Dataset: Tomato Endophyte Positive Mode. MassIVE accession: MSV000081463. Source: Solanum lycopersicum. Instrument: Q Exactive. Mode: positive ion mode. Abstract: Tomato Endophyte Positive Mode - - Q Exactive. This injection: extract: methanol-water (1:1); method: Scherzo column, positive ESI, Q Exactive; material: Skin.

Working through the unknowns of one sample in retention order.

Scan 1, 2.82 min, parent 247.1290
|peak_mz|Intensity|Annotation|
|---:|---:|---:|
|72.0812|999|C4H10N+|
|84.0446|35||
|86.0966|19||
|88.0396|48|C3H6NO2+|
|102.0551|108|C4H8NO2+|
|130.0500|25||
|148.0607|219|C5H10NO4+ (loss of C5H9NO)|
|156.9824|15||
|247.1317|34|C10H19N2O5+ precursor|
Assignment: Likely formula C10H18N2O5 ([M+H]+, ion C10H19N2O5+).
Chance of each structure for C10H18N2O5 [M+H]+: Val-Glu, CC(C)C(N)C(=O)NC(CCC(=O)O)C(=O)O: 0.30 | none of these: 0.70

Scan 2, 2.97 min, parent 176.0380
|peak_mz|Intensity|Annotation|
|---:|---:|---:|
|70.0656|999|C4H8N+|
|71.0496|867|C4H7O+|
|72.0449|37||
|81.0338|42|C5H5O+ (loss of CH5NO2S)|
|84.0447|516|C4H6NO+ (loss of C2H4O2S)|
|85.0110|45|C4H5S+ (loss of C2H5NO3)|
|86.0062|265|C3H4NS+ (loss of C3H6O3)|
|86.9901|116|C3H3OS+ (loss of C3H7NO2)|
|88.0759|595|C4H10NO+ (loss of C2O2S)|
|99.0442|41|C5H7O2+ (loss of CH3NOS)|
|102.0375|53|C4H8NS+ (loss of C2H2O3)|
|105.0007|114|C3H5O2S+ (loss of C3H5NO)|
|112.0218|257|C5H6NS+ (loss of CH2O2 + H2O)|
|116.0709|40||
|117.0549|108|C5H9O3+ (loss of CHNS)|
|128.0708|24||
|130.0324|409|C5H8NOS+ (loss of CH2O2)|
|130.0488|55||
|130.0663|50||
|130.0865|921||
|131.0162|41|C5H7O2S+ (loss of CH3NO)|
|132.0116|44|C4H6NO2S+ (loss of C2H4O)|
|134.0814|395||
|140.0707|26||
|148.0429|106|C5H10NO2S+ (loss of CO)|
|148.0757|33||
|158.0269|31||
|176.0380|373|C6H10NO3S+ precursor|
Assignment: Likely formula C6H9NO3S ([M+H]+, ion C6H10NO3S+).

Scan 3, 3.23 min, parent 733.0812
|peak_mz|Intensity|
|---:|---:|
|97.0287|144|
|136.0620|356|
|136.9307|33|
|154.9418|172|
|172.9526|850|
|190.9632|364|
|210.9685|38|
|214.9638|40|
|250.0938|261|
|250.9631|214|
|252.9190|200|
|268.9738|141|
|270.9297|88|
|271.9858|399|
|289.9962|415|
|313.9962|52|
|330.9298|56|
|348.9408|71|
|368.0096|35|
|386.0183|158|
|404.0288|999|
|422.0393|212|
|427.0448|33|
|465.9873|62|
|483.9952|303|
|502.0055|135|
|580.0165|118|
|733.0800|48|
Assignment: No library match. No formula scored well. By mass alone: 136.0620 C5H6N5+, 97.0287 C5H5O2+.

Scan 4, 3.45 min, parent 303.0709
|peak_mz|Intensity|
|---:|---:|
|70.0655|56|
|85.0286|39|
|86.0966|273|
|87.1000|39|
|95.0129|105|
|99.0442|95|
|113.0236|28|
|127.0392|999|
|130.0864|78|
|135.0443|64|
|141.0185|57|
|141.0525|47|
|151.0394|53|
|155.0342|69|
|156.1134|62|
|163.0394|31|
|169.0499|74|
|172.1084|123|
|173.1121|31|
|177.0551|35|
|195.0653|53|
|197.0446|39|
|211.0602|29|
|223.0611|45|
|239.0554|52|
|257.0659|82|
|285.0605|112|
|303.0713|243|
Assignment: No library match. No formula scored well. Losses from the precursor: H2O to 285.0605, C6H8O6 to 127.0392. By mass alone: 127.0392 C6H7O3+, 99.0442 C5H7O2+, 95.0129 C5H3O2+, 86.0966 C5H12N+, 70.0655 C4H8N+.

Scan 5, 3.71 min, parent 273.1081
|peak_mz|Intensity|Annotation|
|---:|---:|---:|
|83.0494|212|C5H7O+|
|84.0447|468|C4H6NO+|
|85.0286|361|C4H5O2+|
|87.0442|138|C4H7O2+|
|93.0337|401|C6H5O+|
|97.0286|440|C5H5O2+|
|98.9844|586||
|111.0442|322|C6H7O2+|
|112.0395|754|C5H6NO2+|
|115.0392|123|C5H7O3+|
|121.0286|310|C7H5O2+|
|122.0602|117|C7H8NO+|
|127.0393|86|C6H7O3+|
|130.0501|999|C5H8NO3+|
|139.0392|589|C7H7O3+|
|140.9949|226||
|144.0658|253|C6H10NO3+|
|150.0553|175|C8H8NO2+|
|157.0499|114|C7H9O4+|
|168.0659|260|C8H10NO3+|
|178.0502|98|C9H8NO3+ (loss of C2H9NO3)|
|191.0107|149||
|196.0607|198|C9H10NO4+ (loss of C2H7NO2)|
|219.0058|302||
|224.0560|142|C10H10NO5+ (loss of CH7NO)|
|241.0821|102|C10H13N2O5+ (loss of CH4O)|
|256.0819|171|C11H14NO6+ (loss of NH3)|
|273.1075|247|C11H17N2O6+ precursor|
Assignment: Likely formula C11H16N2O6 ([M+H]+, ion C11H17N2O6+).

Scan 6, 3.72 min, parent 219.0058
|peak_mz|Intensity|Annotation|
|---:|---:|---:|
|83.0494|137|C5H7O+|
|93.0337|999|C6H5O+|
|98.9843|96|H4O4P+|
|111.0442|104|C6H7O2+|
|118.0653|12||
|121.0287|985|C7H5O2+ (loss of H3PO4)|
|139.0392|357|C7H7O3+ (loss of HPO3)|
|146.0600|16||
|163.0160|47|C5H8O4P+ (loss of C2O2)|
|191.0107|216|C6H8O5P+ (loss of CO)|
|191.0819|12||
|219.0059|155|C7H8O6P+ precursor|
Assignment: Likely formula C7H7O6P ([M+H]+, ion C7H8O6P+).

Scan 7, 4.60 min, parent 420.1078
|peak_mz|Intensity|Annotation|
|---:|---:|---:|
|74.0604|14||
|76.0219|859|C2H6NS+|
|83.0606|13||
|84.0447|242|C4H6NO+|
|86.0966|34||
|86.9900|30||
|88.0217|14||
|113.0235|278|C5H5O3+|
|116.0167|284|C4H6NOS+|
|130.0501|161|C5H8NO3+|
|142.0324|112|C6H8NOS+|
|144.0117|212|C5H6NO2S+|
|144.9957|33||
|162.0223|674|C5H8NO3S+|
|170.0274|136|C7H8NO2S+|
|179.0488|999||
|187.0541|48||
|188.0379|19||
|215.0489|30||
|227.0495|13||
|231.0437|54|C8H11N2O4S+|
|233.0596|226|C8H13N2O4S+|
|245.0592|51|C9H13N2O4S+|
|273.0545|70|C10H13N2O5S+|
|291.0645|68|C10H15N2O6S+|
|308.0911|250|C10H18N3O6S+|
|345.0758|66|C13H17N2O7S+ (loss of C2H5NO2)|
|420.1068|39|C15H22N3O9S+ precursor|
Assignment: Likely formula C15H21N3O9S ([M+H]+, ion C15H22N3O9S+). Likely class: Carboxylic acids and derivatives.

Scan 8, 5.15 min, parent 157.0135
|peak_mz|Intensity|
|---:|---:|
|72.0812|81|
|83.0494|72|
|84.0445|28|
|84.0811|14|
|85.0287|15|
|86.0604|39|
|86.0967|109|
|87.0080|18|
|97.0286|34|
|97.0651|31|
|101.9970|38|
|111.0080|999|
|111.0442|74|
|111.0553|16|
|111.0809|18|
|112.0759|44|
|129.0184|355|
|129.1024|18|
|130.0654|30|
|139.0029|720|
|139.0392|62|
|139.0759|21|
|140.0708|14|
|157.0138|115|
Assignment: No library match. No formula scored well. Losses from the precursor: H2O to 139.0029, CO to 129.0184, CH2O2 to 111.0080. By mass alone: 111.0080 C5H3O3+.

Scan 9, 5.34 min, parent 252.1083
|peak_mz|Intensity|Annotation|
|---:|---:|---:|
|81.0338|75|C5H5O+|
|84.0447|28||
|86.0967|28||
|87.0444|35||
|98.0603|34||
|104.1072|999||
|108.0447|56||
|110.0602|30||
|111.0441|32||
|120.0808|31||
|124.0760|63||
|132.0808|67||
|132.1021|142||
|136.0621|264||
|142.0506|33||
|170.0453|32||
|178.0496|51||
|178.0862|55||
|188.0182|82||
|188.0558|79|C7H10NO5+ (loss of C2H8O2)|
|188.1075|52||
|192.0654|71||
|192.1027|64||
|206.0817|31||
|206.1181|85||
|224.1289|34||
|234.0782|77||
|234.1121|194||
Assignment: Tentative composition C9H18NO7+. The call may need more than this one scan.

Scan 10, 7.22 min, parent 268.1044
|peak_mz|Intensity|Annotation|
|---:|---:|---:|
|70.0656|69|C4H8N+|
|72.0812|296|C4H10N+|
|73.0845|98||
|84.0447|31||
|84.0811|46|C5H10N+|
|86.0967|89||
|110.0716|36||
|120.0810|34||
|127.0869|13||
|129.1027|17||
|136.0621|999|C5H6N5+|
|137.0600|262||
|138.0633|288||
|155.0817|34||
|179.0707|48||
|180.0741|86||
|183.0761|14||
|250.1438|19||
|251.1474|445||
|268.1026|104|C10H14N5O4+ precursor|
Assignment: Tentative composition C10H14N5O4+.
Chance of each structure for C10H13N5O4 [M+H]+: 2-(hydroxymethyl)-5-(2-imino-1H-purin-9-yl)oxolane-3,4-diol, N=c1nc2c(c[nH]1)ncn2C1OC(CO)C(O)C1O: 0.07 | Adenosine, Nc1ncnc2c1ncn2C1OC(CO)C(O)C1O: 0.05 | none of these: 0.88

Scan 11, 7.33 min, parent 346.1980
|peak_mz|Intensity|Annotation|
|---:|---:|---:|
|70.0655|71|C4H8N+|
|72.0812|999|C4H10N+|
|73.0845|17||
|84.0447|15||
|84.0810|33||
|86.0966|28||
|88.0395|21||
|102.0551|47|C4H8NO2+|
|110.0714|24||
|115.0870|10||
|129.1025|25||
|136.0759|17||
|148.0607|88|C5H10NO4+|
|171.1495|497|C9H19N2O+|
|184.0968|11||
|199.1444|180|C10H19N2O2+|
|247.1289|49|C10H19N2O5+ (loss of C5H9NO)|
Assignment: [M+H]+ of C15H27N3O6; a weak lead is Val-Val-Glu, CC(C)C(N)C(=O)NC(C(=O)NC(CCC(=O)O)C(=O)O)C(C)C or something close to it. Likely class: Polypeptides.
Chance of each structure for C15H27N3O6 [M+H]+: Val-Val-Glu, CC(C)C(N)C(=O)NC(C(=O)NC(CCC(=O)O)C(=O)O)C(C)C: 0.38 | none of these: 0.62

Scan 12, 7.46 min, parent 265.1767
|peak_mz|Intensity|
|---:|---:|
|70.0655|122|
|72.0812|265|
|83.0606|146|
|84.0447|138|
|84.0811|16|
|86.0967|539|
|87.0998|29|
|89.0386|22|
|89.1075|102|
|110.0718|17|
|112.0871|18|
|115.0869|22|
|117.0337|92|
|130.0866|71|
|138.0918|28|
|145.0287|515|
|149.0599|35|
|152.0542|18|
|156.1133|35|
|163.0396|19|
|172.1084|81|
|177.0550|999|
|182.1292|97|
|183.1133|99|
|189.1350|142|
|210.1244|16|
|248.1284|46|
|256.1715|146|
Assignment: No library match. No formula scored well. By mass alone: 130.0866 C6H12NO2+, 89.1075 C4H13N2+, 86.0967 C5H12N+, 72.0812 C4H10N+, 70.0655 C4H8N+.

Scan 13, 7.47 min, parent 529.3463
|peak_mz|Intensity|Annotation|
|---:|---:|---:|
|70.0656|296|C4H8N+|
|72.0812|105|C4H10N+|
|83.0607|50|C4H7N2+|
|84.0446|101|C4H6NO+|
|86.0967|359|C5H12N+|
|101.0712|52|C4H9N2O+|
|110.0715|47|C5H8N3+|
|112.0872|61|C5H10N3+|
|130.0865|92|C6H12NO2+|
|138.0915|96|C8H12NO+|
|146.0603|136|C9H8NO+|
|155.1182|75|C8H15N2O+|
|156.0774|42|C6H10N3O2+|
|156.1135|89|C7H14N3O+|
|172.1082|139|C7H14N3O2+|
|182.1292|170|C9H16N3O+|
|183.1132|254|C9H15N2O2+|
|183.1486|41|C10H19N2O+|
|188.0709|329|C11H10NO2+|
|200.1397|197|C9H18N3O2+|
|205.0976|97|C11H13N2O2+|
|210.1242|70|C10H16N3O2+|
|222.1128|46|C12H16NO3+|
|225.1718|72|C11H21N4O+|
|228.1346|52|C10H18N3O3+|
|285.1921|66|C13H25N4O3+|
|512.3205|43|C23H42N7O6+ (loss of NH3)|
|529.3473|999|C23H45N8O6+ precursor|
Assignment: Likely formula C23H44N8O6 ([M+H]+, ion C23H45N8O6+).

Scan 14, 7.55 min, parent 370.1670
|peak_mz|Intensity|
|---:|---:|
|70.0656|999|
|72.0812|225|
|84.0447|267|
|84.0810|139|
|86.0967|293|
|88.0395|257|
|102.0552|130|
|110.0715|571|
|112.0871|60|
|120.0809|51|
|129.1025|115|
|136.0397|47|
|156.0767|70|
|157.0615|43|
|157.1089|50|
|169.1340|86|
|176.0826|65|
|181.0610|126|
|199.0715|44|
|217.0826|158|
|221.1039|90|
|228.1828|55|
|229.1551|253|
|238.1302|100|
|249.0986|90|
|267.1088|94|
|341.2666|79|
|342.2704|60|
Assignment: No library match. No formula scored well. By mass alone: 169.1340 C9H17N2O+, 156.0767 C6H10N3O2+, 129.1025 C6H13N2O+, 120.0809 C8H10N+, 112.0871 C5H10N3+, 110.0715 C5H8N3+, 102.0552 C4H8NO2+, 88.0395 C3H6NO2+, 86.0967 C5H12N+, 84.0810 C5H10N+, 84.0447 C4H6NO+, 72.0812 C4H10N+, 70.0656 C4H8N+.

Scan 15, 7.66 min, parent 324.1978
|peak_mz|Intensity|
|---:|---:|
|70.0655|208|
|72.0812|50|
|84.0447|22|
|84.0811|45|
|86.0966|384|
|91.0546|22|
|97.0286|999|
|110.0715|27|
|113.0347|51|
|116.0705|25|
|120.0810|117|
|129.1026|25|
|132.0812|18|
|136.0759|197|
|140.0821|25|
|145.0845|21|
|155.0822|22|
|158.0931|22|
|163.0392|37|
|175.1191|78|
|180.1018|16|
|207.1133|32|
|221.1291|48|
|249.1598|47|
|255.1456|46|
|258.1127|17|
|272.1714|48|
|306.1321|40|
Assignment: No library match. No formula scored well. By mass alone: 136.0759 C8H10NO+, 120.0810 C8H10N+, 113.0347 C4H5N2O2+, 97.0286 C5H5O2+, 86.0966 C5H12N+, 72.0812 C4H10N+, 70.0655 C4H8N+.

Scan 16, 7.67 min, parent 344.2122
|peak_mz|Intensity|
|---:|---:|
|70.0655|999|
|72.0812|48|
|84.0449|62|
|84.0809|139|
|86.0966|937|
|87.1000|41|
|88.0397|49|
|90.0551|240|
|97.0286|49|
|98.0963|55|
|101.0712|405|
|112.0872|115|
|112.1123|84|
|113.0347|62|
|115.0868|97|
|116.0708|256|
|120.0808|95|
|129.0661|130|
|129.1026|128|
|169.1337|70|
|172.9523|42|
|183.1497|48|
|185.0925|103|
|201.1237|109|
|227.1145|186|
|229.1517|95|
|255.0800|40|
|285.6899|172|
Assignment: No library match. No formula scored well. By mass alone: 169.1337 C9H17N2O+, 129.1026 C6H13N2O+, 129.0661 C5H9N2O2+, 120.0808 C8H10N+, 116.0708 C5H10NO2+, 115.0868 C5H11N2O+, 113.0347 C4H5N2O2+, 112.1123 C7H14N+, 112.0872 C5H10N3+, 101.0712 C4H9N2O+, 98.0963 C6H12N+, 90.0551 C3H8NO2+, 86.0966 C5H12N+, 84.0809 C5H10N+, 84.0449 C4H6NO+, 70.0655 C4H8N+.

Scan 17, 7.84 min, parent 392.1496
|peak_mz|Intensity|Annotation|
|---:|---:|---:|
|70.0656|399|C4H8N+|
|76.0219|356|C2H6NS+|
|84.0446|222|C4H6NO+|
|84.0811|106|C5H10N+|
|85.0650|188|C5H9O+|
|86.0966|97|C5H12N+|
|99.0265|64|C5H7S+|
|116.0167|141|C4H6NOS+|
|116.0708|49|C5H10NO2+|
|117.0371|939|C5H9OS+|
|120.0810|42|C8H10N+|
|129.0660|66|C5H9N2O2+|
|130.0501|165|C5H8NO3+|
|136.0760|43|C8H10NO+|
|142.0688|126|C7H12NS+|
|142.0860|40||
|143.0528|61|C7H11OS+|
|144.0117|80|C5H6NO2S+|
|160.0794|234|C7H14NOS+|
|162.0222|346|C5H8NO3S+|
|179.0488|196||
|183.1494|58|C10H19N2O+|
|233.0596|74|C8H13N2O4S+|
|245.0956|999|C10H17N2O3S+|
|246.0790|45|C10H16NO4S+|
|263.1064|49|C10H19N2O4S+|
|279.1342|74|C14H19N2O4+|
|317.1171|151|C13H21N2O5S+ (loss of C2H5NO2)|
Assignment: Likely formula C15H25N3O7S ([M+H]+, ion C15H26N3O7S+). Likely class: Carboxylic acids and derivatives.

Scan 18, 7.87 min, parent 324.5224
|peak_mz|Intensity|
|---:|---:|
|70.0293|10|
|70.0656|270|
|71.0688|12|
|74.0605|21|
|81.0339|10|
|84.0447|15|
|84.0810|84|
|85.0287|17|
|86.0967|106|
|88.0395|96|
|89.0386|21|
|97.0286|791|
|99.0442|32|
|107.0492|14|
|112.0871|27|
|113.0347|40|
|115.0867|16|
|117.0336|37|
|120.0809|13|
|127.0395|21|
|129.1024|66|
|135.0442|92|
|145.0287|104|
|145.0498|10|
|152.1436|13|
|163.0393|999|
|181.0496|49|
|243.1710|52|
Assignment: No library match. No formula scored well. By mass alone: 97.0286 C5H5O2+, 88.0395 C3H6NO2+, 86.0967 C5H12N+, 84.0810 C5H10N+, 70.0656 C4H8N+.

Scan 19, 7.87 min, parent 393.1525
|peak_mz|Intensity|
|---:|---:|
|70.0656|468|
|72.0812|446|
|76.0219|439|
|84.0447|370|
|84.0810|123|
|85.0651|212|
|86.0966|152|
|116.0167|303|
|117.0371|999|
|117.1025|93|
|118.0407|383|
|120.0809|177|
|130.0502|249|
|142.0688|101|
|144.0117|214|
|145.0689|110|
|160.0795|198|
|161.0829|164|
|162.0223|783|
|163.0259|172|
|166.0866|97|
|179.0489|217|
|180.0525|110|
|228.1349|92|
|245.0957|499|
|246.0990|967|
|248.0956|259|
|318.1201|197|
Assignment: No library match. Ranked ion formulas (unconfirmed): C16H29N2O5S2+ (97% of fragment height). Losses from the precursor: C2H5NO2 to 318.1201. By mass alone: 130.0502 C5H8NO3+, 120.0809 C8H10N+, 117.1025 C5H13N2O+, 86.0966 C5H12N+, 85.0651 C5H9O+, 84.0810 C5H10N+, 84.0447 C4H6NO+, 72.0812 C4H10N+, 70.0656 C4H8N+.
